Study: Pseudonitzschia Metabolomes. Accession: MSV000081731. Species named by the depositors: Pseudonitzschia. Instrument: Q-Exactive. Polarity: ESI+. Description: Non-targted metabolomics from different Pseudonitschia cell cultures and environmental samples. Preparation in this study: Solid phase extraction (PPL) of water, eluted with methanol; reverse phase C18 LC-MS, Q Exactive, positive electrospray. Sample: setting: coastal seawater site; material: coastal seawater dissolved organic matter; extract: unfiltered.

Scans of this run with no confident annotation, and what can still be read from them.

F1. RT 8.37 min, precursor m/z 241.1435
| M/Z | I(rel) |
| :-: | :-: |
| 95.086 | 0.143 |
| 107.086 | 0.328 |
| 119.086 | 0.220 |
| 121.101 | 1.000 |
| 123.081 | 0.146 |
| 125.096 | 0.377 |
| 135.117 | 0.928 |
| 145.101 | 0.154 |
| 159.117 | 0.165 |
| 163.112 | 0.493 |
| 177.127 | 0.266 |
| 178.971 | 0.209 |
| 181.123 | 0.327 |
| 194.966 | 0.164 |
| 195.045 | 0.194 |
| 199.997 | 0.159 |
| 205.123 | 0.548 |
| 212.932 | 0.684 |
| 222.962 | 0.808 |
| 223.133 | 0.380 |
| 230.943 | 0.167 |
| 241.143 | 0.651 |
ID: Low-mass fragments fit 163.112 C11H15O+, 135.117 C10H15+, 125.096 C8H13O+, 123.081 C8H11O+, 121.101 C9H13+, 119.086 C9H11+, 107.086 C8H11+, 95.086 C7H11+.

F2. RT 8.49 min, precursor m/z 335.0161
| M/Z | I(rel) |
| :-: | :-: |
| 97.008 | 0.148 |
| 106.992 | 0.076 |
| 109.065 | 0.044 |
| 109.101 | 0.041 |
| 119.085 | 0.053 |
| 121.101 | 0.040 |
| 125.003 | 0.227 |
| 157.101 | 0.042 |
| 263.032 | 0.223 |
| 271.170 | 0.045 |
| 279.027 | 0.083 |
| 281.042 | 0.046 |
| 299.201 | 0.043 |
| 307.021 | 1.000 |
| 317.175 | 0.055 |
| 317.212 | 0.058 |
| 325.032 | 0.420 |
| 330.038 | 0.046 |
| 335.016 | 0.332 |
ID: Low-mass fragments fit 119.085 C9H11+.

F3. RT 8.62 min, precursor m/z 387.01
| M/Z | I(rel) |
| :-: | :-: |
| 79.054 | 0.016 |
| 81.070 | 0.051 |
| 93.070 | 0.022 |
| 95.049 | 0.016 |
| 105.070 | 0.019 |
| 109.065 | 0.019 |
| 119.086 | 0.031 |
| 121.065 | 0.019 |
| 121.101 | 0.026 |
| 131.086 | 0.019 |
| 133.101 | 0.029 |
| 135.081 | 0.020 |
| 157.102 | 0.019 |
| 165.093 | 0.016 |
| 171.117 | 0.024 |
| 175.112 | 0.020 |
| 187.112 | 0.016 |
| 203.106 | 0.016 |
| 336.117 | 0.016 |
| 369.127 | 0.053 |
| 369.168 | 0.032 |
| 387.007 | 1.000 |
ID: Low-mass fragments fit 171.117 C13H15+, 157.102 C12H13+, 135.081 C9H11O+, 133.101 C10H13+, 131.086 C10H11+, 121.101 C9H13+, 121.065 C8H9O+, 119.086 C9H11+, 109.065 C7H9O+, 105.070 C8H9+, 95.049 C6H7O+, 93.070 C7H9+, 81.070 C6H9+, 79.054 C6H7+.

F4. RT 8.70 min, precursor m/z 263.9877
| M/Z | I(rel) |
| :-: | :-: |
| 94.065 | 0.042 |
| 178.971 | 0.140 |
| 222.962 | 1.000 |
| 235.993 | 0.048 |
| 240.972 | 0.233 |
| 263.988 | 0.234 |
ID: Likely inorganic or metal-containing ion.

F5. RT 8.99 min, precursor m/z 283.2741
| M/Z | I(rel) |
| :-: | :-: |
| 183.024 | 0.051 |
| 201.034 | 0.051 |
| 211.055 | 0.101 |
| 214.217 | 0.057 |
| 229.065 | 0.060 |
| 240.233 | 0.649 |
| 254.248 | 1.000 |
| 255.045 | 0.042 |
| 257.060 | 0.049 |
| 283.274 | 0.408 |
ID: No annotation.

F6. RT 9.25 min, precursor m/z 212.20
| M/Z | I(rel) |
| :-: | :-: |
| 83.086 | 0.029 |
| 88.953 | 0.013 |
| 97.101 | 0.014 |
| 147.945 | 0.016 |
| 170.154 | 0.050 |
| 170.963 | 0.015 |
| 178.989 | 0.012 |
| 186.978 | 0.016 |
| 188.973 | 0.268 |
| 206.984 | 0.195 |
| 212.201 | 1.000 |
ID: Low-mass fragments fit 170.154 C10H20NO+, 97.101 C7H13+, 83.086 C6H11+.

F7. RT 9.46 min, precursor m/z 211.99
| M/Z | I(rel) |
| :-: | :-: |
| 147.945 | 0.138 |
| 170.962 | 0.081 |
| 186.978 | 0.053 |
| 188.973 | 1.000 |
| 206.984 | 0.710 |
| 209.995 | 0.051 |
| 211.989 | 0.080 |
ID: Likely inorganic or metal-containing ion.

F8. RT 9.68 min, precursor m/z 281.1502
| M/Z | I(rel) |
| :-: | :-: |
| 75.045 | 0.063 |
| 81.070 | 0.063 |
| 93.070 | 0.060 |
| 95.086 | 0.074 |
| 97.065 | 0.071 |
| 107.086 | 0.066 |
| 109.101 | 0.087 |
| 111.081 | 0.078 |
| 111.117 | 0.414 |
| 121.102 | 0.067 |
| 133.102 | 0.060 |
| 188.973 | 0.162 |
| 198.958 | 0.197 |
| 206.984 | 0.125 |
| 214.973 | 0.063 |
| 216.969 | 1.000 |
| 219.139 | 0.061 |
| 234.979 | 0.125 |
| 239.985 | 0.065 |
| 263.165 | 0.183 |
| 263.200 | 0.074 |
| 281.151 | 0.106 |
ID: Low-mass fragments fit 133.102 C10H13+, 121.102 C9H13+, 111.117 C8H15+, 111.081 C7H11O+, 109.101 C8H13+, 107.086 C8H11+, 97.065 C6H9O+, 95.086 C7H11+, 93.070 C7H9+, 81.070 C6H9+, 75.045 C3H7O2+.

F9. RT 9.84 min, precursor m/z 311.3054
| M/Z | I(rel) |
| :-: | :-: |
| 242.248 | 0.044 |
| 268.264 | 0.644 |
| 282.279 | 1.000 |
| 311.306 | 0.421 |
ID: Not annotated.

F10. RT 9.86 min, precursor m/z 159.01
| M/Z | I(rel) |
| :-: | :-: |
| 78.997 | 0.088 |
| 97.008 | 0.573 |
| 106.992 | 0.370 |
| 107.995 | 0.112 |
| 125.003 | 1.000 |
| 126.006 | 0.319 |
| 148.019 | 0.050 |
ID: Likely calcium adduct ion: CaC6H5N3+.

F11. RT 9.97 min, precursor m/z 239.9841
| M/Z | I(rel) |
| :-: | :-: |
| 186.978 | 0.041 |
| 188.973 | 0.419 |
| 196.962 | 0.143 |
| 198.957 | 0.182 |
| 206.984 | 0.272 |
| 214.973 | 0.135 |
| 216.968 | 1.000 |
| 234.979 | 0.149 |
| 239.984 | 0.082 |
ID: Likely inorganic or metal-containing ion.

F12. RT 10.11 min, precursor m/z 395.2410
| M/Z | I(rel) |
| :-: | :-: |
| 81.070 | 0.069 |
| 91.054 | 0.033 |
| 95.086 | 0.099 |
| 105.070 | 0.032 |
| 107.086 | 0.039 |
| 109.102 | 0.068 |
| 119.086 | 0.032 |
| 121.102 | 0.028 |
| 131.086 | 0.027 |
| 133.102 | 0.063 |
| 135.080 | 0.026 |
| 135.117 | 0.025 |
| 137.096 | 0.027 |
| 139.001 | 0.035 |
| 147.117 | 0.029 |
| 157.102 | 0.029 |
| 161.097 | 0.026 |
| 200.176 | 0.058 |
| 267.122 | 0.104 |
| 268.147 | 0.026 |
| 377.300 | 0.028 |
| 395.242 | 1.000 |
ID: Low-mass fragments fit 157.102 C12H13+, 147.117 C11H15+, 135.117 C10H15+, 133.102 C10H13+, 131.086 C10H11+, 121.102 C9H13+, 119.086 C9H11+, 109.102 C8H13+, 107.086 C8H11+, 105.070 C8H9+, 95.086 C7H11+, 91.054 C7H7+, 81.070 C6H9+. Commonly read as 91.054 (benzyl or tropylium), though other structures fit.

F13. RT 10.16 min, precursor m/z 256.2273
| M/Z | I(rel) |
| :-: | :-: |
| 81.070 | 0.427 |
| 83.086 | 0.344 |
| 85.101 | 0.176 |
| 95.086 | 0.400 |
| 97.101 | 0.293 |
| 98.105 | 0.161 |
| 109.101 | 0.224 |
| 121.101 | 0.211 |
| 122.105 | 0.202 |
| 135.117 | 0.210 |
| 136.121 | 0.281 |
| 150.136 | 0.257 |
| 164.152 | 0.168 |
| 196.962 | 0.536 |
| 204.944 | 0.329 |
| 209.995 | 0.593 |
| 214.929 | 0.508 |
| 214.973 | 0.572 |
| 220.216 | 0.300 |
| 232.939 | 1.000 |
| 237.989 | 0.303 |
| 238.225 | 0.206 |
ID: Low-mass fragments fit 109.101 C8H13+, 97.101 C7H13+, 95.086 C7H11+, 85.101 C6H13+, 83.086 C6H11+, 81.070 C6H9+.

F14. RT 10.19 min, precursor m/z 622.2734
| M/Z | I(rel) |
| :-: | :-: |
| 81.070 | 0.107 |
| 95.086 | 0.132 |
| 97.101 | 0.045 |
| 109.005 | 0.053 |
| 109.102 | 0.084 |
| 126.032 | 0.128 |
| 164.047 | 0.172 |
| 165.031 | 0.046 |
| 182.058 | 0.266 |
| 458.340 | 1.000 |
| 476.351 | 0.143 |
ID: Low-mass fragments fit 109.102 C8H13+, 95.086 C7H11+, 81.070 C6H9+.

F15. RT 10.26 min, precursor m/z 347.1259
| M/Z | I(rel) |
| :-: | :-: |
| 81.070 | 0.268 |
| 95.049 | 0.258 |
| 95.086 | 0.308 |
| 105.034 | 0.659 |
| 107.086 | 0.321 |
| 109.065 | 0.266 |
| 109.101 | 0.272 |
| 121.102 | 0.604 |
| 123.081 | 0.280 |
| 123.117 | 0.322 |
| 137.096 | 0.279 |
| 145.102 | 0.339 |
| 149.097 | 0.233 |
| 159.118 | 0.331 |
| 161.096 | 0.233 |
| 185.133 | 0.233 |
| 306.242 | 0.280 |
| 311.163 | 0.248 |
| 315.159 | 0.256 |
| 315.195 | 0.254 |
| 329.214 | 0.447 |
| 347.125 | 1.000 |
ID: Low-mass fragments fit 159.118 C12H15+, 149.097 C10H13O+, 145.102 C11H13+, 137.096 C9H13O+, 123.117 C9H15+, 123.081 C8H11O+, 121.102 C9H13+, 109.101 C8H13+, 109.065 C7H9O+, 107.086 C8H11+, 95.086 C7H11+, 95.049 C6H7O+, 81.070 C6H9+.

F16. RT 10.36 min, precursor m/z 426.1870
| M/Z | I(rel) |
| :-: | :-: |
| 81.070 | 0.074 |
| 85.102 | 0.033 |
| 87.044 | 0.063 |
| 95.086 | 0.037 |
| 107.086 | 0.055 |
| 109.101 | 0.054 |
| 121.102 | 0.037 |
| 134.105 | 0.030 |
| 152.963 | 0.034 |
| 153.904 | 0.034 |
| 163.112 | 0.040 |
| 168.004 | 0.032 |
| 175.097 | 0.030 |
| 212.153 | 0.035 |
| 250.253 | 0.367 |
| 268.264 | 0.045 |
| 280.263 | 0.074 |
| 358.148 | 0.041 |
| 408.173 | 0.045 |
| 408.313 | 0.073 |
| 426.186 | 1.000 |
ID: Low-mass fragments fit 163.112 C11H15O+, 121.102 C9H13+, 109.101 C8H13+, 107.086 C8H11+, 95.086 C7H11+, 87.044 C4H7O2+, 85.102 C6H13+, 81.070 C6H9+.

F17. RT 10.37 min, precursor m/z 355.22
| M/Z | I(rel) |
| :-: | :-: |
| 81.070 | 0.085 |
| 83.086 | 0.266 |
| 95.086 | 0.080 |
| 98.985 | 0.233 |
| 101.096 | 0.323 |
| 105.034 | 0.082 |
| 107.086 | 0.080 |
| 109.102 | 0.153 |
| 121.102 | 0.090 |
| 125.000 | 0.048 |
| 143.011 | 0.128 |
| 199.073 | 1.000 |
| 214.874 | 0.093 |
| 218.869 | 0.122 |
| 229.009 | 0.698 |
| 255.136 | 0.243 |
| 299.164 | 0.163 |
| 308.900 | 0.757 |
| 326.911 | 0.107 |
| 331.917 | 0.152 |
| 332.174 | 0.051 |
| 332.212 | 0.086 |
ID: Low-mass fragments fit 121.102 C9H13+, 109.102 C8H13+, 107.086 C8H11+, 101.096 C6H13O+, 95.086 C7H11+, 83.086 C6H11+, 81.070 C6H9+.

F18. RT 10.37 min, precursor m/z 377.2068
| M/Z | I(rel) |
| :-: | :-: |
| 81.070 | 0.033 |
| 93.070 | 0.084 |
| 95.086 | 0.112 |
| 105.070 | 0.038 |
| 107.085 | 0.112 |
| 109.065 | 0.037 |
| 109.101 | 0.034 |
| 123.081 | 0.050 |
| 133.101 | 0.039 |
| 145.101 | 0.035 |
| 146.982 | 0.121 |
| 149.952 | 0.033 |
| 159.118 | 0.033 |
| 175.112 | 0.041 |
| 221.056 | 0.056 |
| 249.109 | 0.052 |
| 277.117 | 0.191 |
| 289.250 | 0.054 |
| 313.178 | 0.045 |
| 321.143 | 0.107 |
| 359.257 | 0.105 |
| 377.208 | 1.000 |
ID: Low-mass fragments fit 133.101 C10H13+, 123.081 C8H11O+, 109.101 C8H13+, 107.085 C8H11+, 105.070 C8H9+, 95.086 C7H11+, 93.070 C7H9+, 81.070 C6H9+.

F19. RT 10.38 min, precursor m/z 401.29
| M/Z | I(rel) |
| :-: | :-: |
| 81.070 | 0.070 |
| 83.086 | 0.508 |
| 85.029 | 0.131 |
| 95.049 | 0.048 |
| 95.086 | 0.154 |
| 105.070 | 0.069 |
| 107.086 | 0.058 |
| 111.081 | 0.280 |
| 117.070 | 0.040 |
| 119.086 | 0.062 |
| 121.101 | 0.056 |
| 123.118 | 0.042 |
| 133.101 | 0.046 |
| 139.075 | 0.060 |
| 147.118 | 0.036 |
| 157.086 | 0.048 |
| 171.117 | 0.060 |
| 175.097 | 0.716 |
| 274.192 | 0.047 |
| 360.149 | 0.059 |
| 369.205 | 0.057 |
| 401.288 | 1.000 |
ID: Low-mass fragments fit 171.117 C13H15+, 133.101 C10H13+, 123.118 C9H15+, 121.101 C9H13+, 119.086 C9H11+, 117.070 C9H9+, 111.081 C7H11O+, 107.086 C8H11+, 105.070 C8H9+, 95.086 C7H11+, 95.049 C6H7O+, 85.029 C4H5O2+, 83.086 C6H11+, 81.070 C6H9+.

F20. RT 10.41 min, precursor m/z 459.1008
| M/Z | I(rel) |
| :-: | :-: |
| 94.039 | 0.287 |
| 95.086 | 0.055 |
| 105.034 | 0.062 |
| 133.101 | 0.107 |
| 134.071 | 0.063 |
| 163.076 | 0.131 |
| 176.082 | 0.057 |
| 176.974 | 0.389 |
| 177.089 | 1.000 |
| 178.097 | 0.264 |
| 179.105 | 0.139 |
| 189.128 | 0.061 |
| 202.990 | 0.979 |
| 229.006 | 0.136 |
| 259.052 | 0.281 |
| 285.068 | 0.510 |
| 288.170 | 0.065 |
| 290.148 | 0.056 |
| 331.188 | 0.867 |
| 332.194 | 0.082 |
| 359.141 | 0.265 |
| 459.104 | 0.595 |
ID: Low-mass fragments fit 134.071 C7H8N3+, 133.101 C10H13+, 95.086 C7H11+.

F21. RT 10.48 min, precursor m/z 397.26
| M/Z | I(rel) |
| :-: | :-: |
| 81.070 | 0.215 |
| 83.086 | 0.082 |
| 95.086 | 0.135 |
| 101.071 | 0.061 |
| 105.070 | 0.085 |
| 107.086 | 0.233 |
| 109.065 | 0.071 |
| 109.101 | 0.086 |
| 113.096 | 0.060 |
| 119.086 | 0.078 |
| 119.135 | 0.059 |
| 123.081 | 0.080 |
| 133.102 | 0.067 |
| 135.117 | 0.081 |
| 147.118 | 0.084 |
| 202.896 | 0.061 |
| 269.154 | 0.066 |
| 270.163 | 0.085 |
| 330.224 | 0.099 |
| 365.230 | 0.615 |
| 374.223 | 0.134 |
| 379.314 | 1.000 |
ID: Low-mass fragments fit 135.117 C10H15+, 133.102 C10H13+, 123.081 C8H11O+, 119.086 C9H11+, 109.101 C8H13+, 109.065 C7H9O+, 107.086 C8H11+, 105.070 C8H9+, 101.071 C4H9N2O+, 95.086 C7H11+, 83.086 C6H11+, 81.070 C6H9+.

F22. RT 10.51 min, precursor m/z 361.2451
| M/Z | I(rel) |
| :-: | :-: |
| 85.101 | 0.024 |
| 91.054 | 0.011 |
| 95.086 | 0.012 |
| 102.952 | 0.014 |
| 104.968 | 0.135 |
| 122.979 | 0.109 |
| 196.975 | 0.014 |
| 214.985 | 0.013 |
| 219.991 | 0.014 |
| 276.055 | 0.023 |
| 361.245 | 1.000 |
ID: Low-mass fragments fit 95.086 C7H11+, 91.054 C7H7+, 85.101 C6H13+.
